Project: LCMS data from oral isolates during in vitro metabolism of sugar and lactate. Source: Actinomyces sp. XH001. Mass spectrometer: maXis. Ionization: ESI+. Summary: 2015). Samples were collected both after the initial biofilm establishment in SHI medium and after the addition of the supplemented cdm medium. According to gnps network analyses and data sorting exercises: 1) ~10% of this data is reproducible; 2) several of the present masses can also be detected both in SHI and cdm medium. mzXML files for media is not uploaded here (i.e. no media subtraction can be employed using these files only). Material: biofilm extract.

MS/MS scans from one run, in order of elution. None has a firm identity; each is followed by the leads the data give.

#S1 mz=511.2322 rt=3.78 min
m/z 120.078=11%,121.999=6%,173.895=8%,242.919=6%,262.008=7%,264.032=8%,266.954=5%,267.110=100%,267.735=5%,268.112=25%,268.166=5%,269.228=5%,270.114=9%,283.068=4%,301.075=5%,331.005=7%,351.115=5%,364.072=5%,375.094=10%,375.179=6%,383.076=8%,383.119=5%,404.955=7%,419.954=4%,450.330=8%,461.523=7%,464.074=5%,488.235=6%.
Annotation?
Ion formula probably C28H32N4NaO4+. This ion alone may not settle the call.
Peak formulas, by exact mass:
121.999 C4N3O2+
270.114 C16H16NO3+
383.076 C19H12N4NaO4+

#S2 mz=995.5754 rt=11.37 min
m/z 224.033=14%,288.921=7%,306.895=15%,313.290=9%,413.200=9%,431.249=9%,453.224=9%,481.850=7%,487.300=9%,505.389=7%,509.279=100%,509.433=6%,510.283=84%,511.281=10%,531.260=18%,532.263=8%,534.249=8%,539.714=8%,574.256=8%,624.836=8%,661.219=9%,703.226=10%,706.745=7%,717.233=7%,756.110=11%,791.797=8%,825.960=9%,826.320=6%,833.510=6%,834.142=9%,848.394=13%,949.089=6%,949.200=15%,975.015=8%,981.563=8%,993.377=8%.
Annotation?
Likely formula C29H43O4P ([2M+Na]+, ion C58H86NaO8P2+). This ion alone may not settle the call.
Peak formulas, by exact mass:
313.290 C23H37+

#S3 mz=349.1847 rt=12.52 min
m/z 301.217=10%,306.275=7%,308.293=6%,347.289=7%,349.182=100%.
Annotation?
Ion formula probably C20H29O3S+.

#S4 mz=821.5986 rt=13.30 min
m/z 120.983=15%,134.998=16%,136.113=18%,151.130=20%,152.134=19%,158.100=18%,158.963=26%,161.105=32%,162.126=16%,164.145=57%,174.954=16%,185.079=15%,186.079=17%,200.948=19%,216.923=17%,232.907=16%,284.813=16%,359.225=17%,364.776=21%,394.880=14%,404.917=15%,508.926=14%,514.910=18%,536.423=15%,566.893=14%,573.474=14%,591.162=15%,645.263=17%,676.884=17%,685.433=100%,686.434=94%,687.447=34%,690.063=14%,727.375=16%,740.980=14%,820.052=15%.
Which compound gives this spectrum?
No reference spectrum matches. No formula scored well. Low-mass fragments fit 164.145 C11H18N+, 136.113 C9H14N+.
